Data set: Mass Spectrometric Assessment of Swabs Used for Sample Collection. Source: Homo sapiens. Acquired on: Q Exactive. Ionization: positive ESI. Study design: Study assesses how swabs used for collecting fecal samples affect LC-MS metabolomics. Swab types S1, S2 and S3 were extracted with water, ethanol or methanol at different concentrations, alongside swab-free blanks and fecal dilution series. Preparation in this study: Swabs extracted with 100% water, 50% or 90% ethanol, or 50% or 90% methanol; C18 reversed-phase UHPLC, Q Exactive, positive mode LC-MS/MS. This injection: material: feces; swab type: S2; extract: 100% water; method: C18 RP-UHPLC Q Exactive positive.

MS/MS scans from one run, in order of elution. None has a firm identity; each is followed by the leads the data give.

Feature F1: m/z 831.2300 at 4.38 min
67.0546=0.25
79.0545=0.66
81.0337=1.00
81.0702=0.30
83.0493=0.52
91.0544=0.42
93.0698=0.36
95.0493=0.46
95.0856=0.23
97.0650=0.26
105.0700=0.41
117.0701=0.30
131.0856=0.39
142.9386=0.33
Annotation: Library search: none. No formula scored well. Low-mass fragments fit 131.0856 C10H11+, 117.0701 C9H9+, 105.0700 C8H9+, 97.0650 C6H9O+, 95.0856 C7H11+, 95.0493 C6H7O+, 93.0698 C7H9+, 91.0544 C7H7+, 83.0493 C5H7O+, 81.0702 C6H9+, 81.0337 C5H5O+, 79.0545 C6H7+, 67.0546 C5H7+. Often a marker: 91.0544 (benzyl or tropylium); isomers are possible.

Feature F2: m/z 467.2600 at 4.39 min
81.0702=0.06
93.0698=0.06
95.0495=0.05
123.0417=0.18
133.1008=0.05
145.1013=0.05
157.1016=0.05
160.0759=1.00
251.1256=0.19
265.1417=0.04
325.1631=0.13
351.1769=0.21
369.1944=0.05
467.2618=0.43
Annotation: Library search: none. No formula scored well. Low-mass fragments fit 157.1016 C12H13+, 133.1008 C10H13+, 95.0495 C6H7O+, 93.0698 C7H9+, 81.0702 C6H9+.

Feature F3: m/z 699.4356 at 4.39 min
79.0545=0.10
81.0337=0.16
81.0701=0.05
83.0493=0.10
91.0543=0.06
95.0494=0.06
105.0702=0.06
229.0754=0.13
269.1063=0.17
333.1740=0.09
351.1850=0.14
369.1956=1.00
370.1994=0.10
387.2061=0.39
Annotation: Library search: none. No formula scored well. Low-mass fragments fit 105.0702 C8H9+, 95.0494 C6H7O+, 91.0543 C7H7+, 83.0493 C5H7O+, 81.0701 C6H9+, 81.0337 C5H5O+, 79.0545 C6H7+.

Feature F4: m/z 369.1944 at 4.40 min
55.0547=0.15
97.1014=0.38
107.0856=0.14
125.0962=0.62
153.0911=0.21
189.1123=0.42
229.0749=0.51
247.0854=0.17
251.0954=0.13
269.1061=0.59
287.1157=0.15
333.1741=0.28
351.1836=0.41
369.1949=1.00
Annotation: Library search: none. Tentative formulas, best first: C16H33O7S+, score 0.33; C16H35O5P2+, score 0.09. Precursor loses H2O to 351.1836, 2 H2O to 333.1741. Low-mass fragments fit 125.0962 C8H13O+, 107.0856 C8H11+, 97.1014 C7H13+, 55.0547 C4H7+.

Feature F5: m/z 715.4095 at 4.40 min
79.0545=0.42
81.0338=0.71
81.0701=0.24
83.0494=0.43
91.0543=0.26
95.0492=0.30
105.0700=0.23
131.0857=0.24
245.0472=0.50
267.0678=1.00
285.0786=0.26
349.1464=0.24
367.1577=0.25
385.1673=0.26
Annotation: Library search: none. Tentative formulas, best first: C46H55N2O5+, score 0.11. Low-mass fragments fit 131.0857 C10H11+, 105.0700 C8H9+, 95.0492 C6H7O+, 91.0543 C7H7+, 83.0494 C5H7O+, 81.0701 C6H9+, 81.0338 C5H5O+, 79.0545 C6H7+. Often a marker: 91.0543 (benzyl or tropylium); isomers are possible.

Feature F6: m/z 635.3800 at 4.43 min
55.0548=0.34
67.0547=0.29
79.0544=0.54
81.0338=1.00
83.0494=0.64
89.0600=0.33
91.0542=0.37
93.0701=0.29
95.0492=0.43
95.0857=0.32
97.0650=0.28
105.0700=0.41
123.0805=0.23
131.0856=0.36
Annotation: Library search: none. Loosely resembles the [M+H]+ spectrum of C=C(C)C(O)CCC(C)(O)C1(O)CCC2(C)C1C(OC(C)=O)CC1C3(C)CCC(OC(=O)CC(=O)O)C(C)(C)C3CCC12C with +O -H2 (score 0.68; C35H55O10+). Tentative formulas, best first: C35H55O10+, score 0.38. Low-mass fragments fit 131.0856 C10H11+, 123.0805 C8H11O+, 105.0700 C8H9+, 97.0650 C6H9O+, 95.0857 C7H11+, 95.0492 C6H7O+, 93.0701 C7H9+, 91.0542 C7H7+, 89.0600 C4H9O2+, 83.0494 C5H7O+, 81.0338 C5H5O+, 79.0544 C6H7+, 67.0547 C5H7+, 55.0548 C4H7+. Often a marker: 91.0542 (benzyl or tropylium), 89.0600 (polyethylene glycol unit); isomers are possible.

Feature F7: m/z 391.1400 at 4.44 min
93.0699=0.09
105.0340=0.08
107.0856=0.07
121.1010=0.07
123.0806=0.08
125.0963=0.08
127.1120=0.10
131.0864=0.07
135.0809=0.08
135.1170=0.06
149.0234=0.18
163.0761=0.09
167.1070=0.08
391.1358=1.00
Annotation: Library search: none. Tentative formulas, best first: C21H19N4O4+, score 0.36. Low-mass fragments fit 135.1170 C10H15+, 135.0809 C9H11O+, 131.0864 C10H11+, 127.1120 C8H15O+, 125.0963 C8H13O+, 123.0806 C8H11O+, 121.1010 C9H13+, 107.0856 C8H11+, 93.0699 C7H9+.

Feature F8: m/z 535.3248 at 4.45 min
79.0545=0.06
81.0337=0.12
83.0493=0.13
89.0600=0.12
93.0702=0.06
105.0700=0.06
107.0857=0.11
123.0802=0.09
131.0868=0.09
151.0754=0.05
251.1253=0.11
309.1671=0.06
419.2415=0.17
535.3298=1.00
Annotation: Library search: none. Tentative formulas, best first: C28H48NaO8+, score 0.08. Low-mass fragments fit 107.0857 C8H11+, 105.0700 C8H9+, 93.0702 C7H9+, 89.0600 C4H9O2+, 83.0493 C5H7O+, 81.0337 C5H5O+, 79.0545 C6H7+. Often a marker: 89.0600 (polyethylene glycol unit); isomers are possible.

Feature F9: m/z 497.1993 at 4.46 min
79.0545=0.16 (C6H7+)
91.0544=0.20 (C7H7+)
95.0492=0.51 (C6H7O+)
105.0701=0.22 (C8H9+)
117.0699=1.00 (C9H9+)
129.0701=0.21 (C10H9+)
131.0852=0.27 (C10H11+)
133.1014=0.29 (C10H13+)
157.1015=0.25 (C12H13+)
175.1115=0.45 (C12H15O+)
317.1364=0.30 (C16H22NaO5+)
377.1576=0.48 (C18H26NaO7+)
437.1783=0.77 (C20H30NaO9+)
497.1988=0.94 (C22H34NaO11+ (precursor))
Annotation: Ion C22H34NaO11+, likely [M+Na]+ of C22H34O11; structure open.

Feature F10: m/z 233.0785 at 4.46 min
81.0699=0.03 (C6H9+)
93.0699=0.05 (C7H9+)
95.0856=0.05 (C7H11+)
105.0699=0.06 (C8H9+)
107.0857=0.06 (C8H11+)
109.1013=0.05 (C8H13+)
119.0858=0.05 (C9H11+)
145.1013=0.08
147.1171=0.08
159.1172=0.05
173.1324=0.03
175.1119=0.08
215.1432=0.06
233.0787=1.00 (C11H14NaO4+ (precursor))
Annotation: Ion formula probably C11H14NaO4+.

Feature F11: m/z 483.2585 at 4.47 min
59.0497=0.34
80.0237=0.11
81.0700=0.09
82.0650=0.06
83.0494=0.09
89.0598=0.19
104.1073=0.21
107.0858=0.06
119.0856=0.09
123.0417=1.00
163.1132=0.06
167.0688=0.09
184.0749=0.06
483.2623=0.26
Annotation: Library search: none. No formula scored well. Low-mass fragments fit 119.0856 C9H11+, 107.0858 C8H11+, 104.1073 C5H14NO+, 89.0598 C4H9O2+, 83.0494 C5H7O+, 82.0650 C5H8N+, 81.0700 C6H9+, 80.0237 C3H2N3+, 59.0497 C3H7O+. Often a marker: 104.1073 (choline), 89.0598 (polyethylene glycol unit); isomers are possible.

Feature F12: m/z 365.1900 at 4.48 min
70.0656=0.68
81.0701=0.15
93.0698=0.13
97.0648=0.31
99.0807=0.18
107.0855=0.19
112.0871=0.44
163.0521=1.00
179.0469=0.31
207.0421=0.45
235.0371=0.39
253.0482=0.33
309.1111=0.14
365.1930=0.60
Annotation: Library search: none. No formula scored well. Low-mass fragments fit 112.0871 C5H10N3+, 107.0855 C8H11+, 99.0807 C6H11O+, 97.0648 C6H9O+, 93.0698 C7H9+, 81.0701 C6H9+, 70.0656 C4H8N+. Often a marker: 70.0656 (proline immonium); isomers are possible.

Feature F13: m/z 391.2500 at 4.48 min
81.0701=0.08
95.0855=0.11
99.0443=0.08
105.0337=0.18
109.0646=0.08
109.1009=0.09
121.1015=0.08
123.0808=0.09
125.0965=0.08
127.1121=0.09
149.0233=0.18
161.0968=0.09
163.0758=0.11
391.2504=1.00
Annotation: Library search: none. No formula scored well. Low-mass fragments fit 127.1121 C8H15O+, 125.0965 C8H13O+, 123.0808 C8H11O+, 121.1015 C9H13+, 109.1009 C8H13+, 99.0443 C5H7O2+, 95.0855 C7H11+, 81.0701 C6H9+.

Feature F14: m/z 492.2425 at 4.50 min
71.0496=0.08 (C4H7O+)
91.0544=0.14 (C7H7+)
93.0700=0.10 (C7H9+)
95.0492=0.47 (C6H7O+)
105.0700=0.14 (C8H9+)
117.0700=1.00 (C9H9+)
125.0963=0.08 (C8H13O+)
129.0703=0.09 (C10H9+)
131.0855=0.21 (C10H11+)
133.1015=0.27 (C10H13+)
157.1016=0.31 (C12H13+)
175.1119=0.79 (C12H15O+)
235.1321=0.22 (C14H19O3+)
335.1844=0.08 (C19H27O5+)
Annotation: Ion C22H38NO11+, likely [M+NH4]+ of C22H34O11; structure open.

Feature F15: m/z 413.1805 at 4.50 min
59.0497=0.03
81.0702=0.07 (C6H9+)
89.0597=0.23 (C4H9O2+)
95.0856=0.05 (C7H11+)
105.0335=0.12 (C7H5O+)
107.0858=0.03
109.0647=0.03
109.1012=0.03
113.0601=0.06 (C6H9O2+)
115.0391=0.12 (C5H7O3+)
123.0801=0.02
149.0600=1.00 (C9H9O2+)
150.0632=0.02
193.0865=0.10 (C11H13O3+)
Annotation: Ion C20H29O9+, likely [M+H]+ of C20H28O9; structure open.

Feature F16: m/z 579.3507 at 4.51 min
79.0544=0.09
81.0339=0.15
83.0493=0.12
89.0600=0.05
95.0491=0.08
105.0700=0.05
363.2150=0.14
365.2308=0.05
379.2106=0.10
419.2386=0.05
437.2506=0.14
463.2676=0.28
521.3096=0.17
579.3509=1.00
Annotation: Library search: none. Tentative formulas, best first: C30H52NaO9+, score 0.08. Low-mass fragments fit 105.0700 C8H9+, 95.0491 C6H7O+, 89.0600 C4H9O2+, 83.0493 C5H7O+, 81.0339 C5H5O+, 79.0544 C6H7+. Often a marker: 89.0600 (polyethylene glycol unit); isomers are possible.

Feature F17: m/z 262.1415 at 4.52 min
81.0700=0.04 (C6H9+)
93.0698=0.04 (C7H9+)
95.0858=0.03 (C7H11+)
99.0440=0.03 (C5H7O2+)
107.0857=0.04 (C8H11+)
119.0857=0.03 (C9H11+)
121.1013=0.03 (C9H13+)
131.0851=0.04 (C10H11+)
139.0730=0.04 (C6H12NaO2+)
145.1016=0.04 (C11H13+)
147.1172=0.03 (C11H15+)
175.1125=0.04 (C12H15O+)
232.1335=0.03
262.1421=1.00 (C13H21NNaO3+ (precursor))
Annotation: Ion C13H21NNaO3+, likely [M+Na]+ of C13H21NO3; structure open. Another ion of the same compound would help confirm this.

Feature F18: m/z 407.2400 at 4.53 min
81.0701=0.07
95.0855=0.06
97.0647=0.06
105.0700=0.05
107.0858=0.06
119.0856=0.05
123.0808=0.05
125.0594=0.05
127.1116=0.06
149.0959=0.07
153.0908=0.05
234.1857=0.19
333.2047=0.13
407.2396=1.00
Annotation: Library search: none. No formula scored well. Low-mass fragments fit 123.0808 C8H11O+, 119.0856 C9H11+, 107.0858 C8H11+, 105.0700 C8H9+, 97.0647 C6H9O+, 95.0855 C7H11+, 81.0701 C6H9+.

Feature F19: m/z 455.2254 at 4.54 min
67.0546=0.01 (C5H7+)
79.0545=0.02 (C6H7+)
81.0700=0.02 (C6H9+)
83.0856=0.04 (C6H11+)
97.1015=0.05 (C7H13+)
107.0854=0.02 (C8H11+)
125.0964=0.09 (C8H13O+)
127.1118=0.01 (C8H15O+)
133.1011=0.01 (C10H13+)
189.1125=0.09 (C9H17O4+)
211.0944=0.27 (C9H16NaO4+)
245.1382=0.06 (C12H21O5+)
267.1205=0.21 (C12H20NaO5+)
455.2250=1.00 (C21H36NaO9+ (precursor))
Annotation: Ion formula probably C21H36NaO9+.

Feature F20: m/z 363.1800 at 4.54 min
81.0701=0.14 (C6H9+)
93.0700=0.11 (C7H9+)
95.0857=0.06 (C7H11+)
107.0857=0.16 (C8H11+)
135.0804=0.06 (C9H11O+)
147.1172=0.10 (C11H15+)
149.0237=0.53 (C8H5O3+)
163.1121=0.11 (C11H15O+)
193.0500=0.53 (C10H9O4+)
209.1173=0.12 (C12H17O3+)
229.1228=0.06 (C15H17O2+)
257.1176=0.14 (C16H17O3+)
319.1542=0.49 (C18H23O5+)
363.1791=1.00 (C20H27O6+ (precursor))
Annotation: Ion formula probably C20H27O6+.

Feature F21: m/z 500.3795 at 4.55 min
57.0340=0.07 (C3H5O+)
59.0496=1.00 (C3H7O+)
115.0755=0.03
117.0911=0.34 (C6H13O2+)
175.1330=0.12 (C9H19O3+)
233.1746=0.03
Annotation: [M+NH4]+ of C24H50O9, probably PPG (8), CC(O)COC(C)COC(C)COC(C)COC(C)COC(C)COC(C)COC(C)CO.
Candidates for C24H50O9 [M+NH4]+, with the chance of each: PPG (8), CC(O)COC(C)COC(C)COC(C)COC(C)COC(C)COC(C)COC(C)CO 0.72; CC(O)COC(C)COC(C)COC(C)COCC(C)OCC(C)OCC(C)OCC(C)O 0.06; not listed 0.22

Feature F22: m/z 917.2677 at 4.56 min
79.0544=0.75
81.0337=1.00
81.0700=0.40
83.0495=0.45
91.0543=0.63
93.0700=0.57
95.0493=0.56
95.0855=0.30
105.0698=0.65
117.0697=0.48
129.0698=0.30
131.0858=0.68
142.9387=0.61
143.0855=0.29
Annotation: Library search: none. No formula scored well. Low-mass fragments fit 143.0855 C11H11+, 131.0858 C10H11+, 129.0698 C10H9+, 117.0697 C9H9+, 105.0698 C8H9+, 95.0855 C7H11+, 95.0493 C6H7O+, 93.0700 C7H9+, 91.0543 C7H7+, 83.0495 C5H7O+, 81.0700 C6H9+, 81.0337 C5H5O+, 79.0544 C6H7+. Often a marker: 91.0543 (benzyl or tropylium); isomers are possible.

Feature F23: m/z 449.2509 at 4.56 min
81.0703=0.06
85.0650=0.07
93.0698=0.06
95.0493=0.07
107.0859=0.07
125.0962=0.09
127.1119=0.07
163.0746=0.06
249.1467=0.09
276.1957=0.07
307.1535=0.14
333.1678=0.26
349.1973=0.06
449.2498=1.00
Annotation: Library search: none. No formula scored well. Low-mass fragments fit 127.1119 C8H15O+, 125.0962 C8H13O+, 107.0859 C8H11+, 95.0493 C6H7O+, 93.0698 C7H9+, 85.0650 C5H9O+, 81.0703 C6H9+.

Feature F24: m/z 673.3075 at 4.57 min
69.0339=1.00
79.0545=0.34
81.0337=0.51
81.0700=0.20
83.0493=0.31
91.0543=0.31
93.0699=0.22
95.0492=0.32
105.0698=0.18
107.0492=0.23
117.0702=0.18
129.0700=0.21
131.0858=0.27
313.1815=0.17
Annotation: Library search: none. Tentative formulas, best first: C32H49O15+, score 0.69. The first would be C32H48O15 as [M+H]+. Under C32H49O15+: peaks explained: 313.1815 C20H25O3+, 131.0858 C10H11+, 129.0700 C10H9+, 117.0702 C9H9+, 107.0492 C7H7O+, 105.0698 C8H9+, 95.0492 C6H7O+, 93.0699 C7H9+, 91.0543 C7H7+, 83.0493 C5H7O+, 81.0700 C6H9+, 81.0337 C5H5O+, 79.0545 C6H7+, 69.0339 C4H5O+.

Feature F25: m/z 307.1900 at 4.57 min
81.0702=0.08 (C6H9+)
93.0700=0.14 (C7H9+)
95.0492=0.15 (C6H7O+)
95.0857=0.09 (C7H11+)
105.0700=0.09 (C8H9+)
107.0857=0.19 (C8H11+)
109.0649=0.09 (C7H9O+)
123.0803=0.15 (C8H11O+)
163.1119=0.08 (C11H15O+)
185.1367=0.66
191.1070=0.08 (C12H15O2+)
221.1174=0.08 (C13H17O3+)
289.1802=0.20 (C18H25O3+)
307.1896=1.00 (C18H27O4+ (precursor))
Annotation: Ion formula probably C18H27O4+. A better scan would help confirm this.
Candidates for C18H26O4 [M+H]+, with the chance of each: 2-nonanoyloxyethyl benzoate, CCCCCCCCC(=O)OCCOC(=O)c1ccccc1 0.10; not listed 0.90

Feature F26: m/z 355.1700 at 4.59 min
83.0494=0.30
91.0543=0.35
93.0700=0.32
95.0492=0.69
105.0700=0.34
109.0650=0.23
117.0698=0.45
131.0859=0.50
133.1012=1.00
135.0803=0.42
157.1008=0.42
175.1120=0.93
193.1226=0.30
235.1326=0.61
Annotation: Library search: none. Tentative formulas, best first: C22H24FO3+, score 0.38; C25H23O2+, score 0.37; C13H27N2O9+, score 0.08. Low-mass fragments fit 157.1008 C12H13+, 133.1012 C10H13+, 131.0859 C10H11+, 117.0698 C9H9+, 109.0650 C7H9O+, 105.0700 C8H9+, 95.0492 C6H7O+, 93.0700 C7H9+, 91.0543 C7H7+, 83.0494 C5H7O+. Often a marker: 91.0543 (benzyl or tropylium); isomers are possible.

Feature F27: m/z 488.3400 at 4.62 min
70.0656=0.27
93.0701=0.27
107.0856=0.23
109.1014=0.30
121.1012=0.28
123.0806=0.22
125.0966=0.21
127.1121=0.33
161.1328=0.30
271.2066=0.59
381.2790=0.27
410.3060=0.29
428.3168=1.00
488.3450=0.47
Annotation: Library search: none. No formula scored well. Low-mass fragments fit 161.1328 C12H17+, 127.1121 C8H15O+, 125.0966 C8H13O+, 123.0806 C8H11O+, 121.1012 C9H13+, 109.1014 C8H13+, 107.0856 C8H11+, 93.0701 C7H9+, 70.0656 C4H8N+. Often a marker: 70.0656 (proline immonium); isomers are possible.

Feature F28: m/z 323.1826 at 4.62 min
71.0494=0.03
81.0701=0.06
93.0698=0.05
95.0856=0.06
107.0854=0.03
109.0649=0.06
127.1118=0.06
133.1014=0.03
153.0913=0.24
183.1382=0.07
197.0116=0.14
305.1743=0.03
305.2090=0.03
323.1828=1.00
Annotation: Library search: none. No formula scored well. Low-mass fragments fit 133.1014 C10H13+, 127.1118 C8H15O+, 109.0649 C7H9O+, 107.0854 C8H11+, 95.0856 C7H11+, 93.0698 C7H9+, 81.0701 C6H9+, 71.0494 C4H7O+.

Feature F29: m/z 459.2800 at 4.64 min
81.0700=0.16 (C6H9+)
83.0493=0.09 (C5H7O+)
89.0598=1.00 (C4H9O2+ (*CCOCCO))
93.0700=0.15 (C7H9+)
95.0854=0.09 (C7H11+)
107.0855=0.10 (C8H11+)
109.1009=0.09 (C8H13+)
119.0859=0.14 (C9H11+)
133.0859=0.47 (C6H13O3+ (*CCOCCOCCO))
133.1018=0.10 (C10H13+)
141.0904=0.09 (C8H13O2+)
149.0965=0.10 (C10H13O+)
189.1274=0.10 (C13H17O+)
459.2756=0.33 (C20H43O11+ (precursor))
Annotation: [M+H]+ of C20H42O11, probably decaethylene glycol, OCCOCCOCCOCCOCCOCCOCCOCCOCCOCCO.
Candidates for C20H42O11 [M+H]+, with the chance of each: decaethylene glycol, OCCOCCOCCOCCOCCOCCOCCOCCOCCOCCO 0.82; not listed 0.18
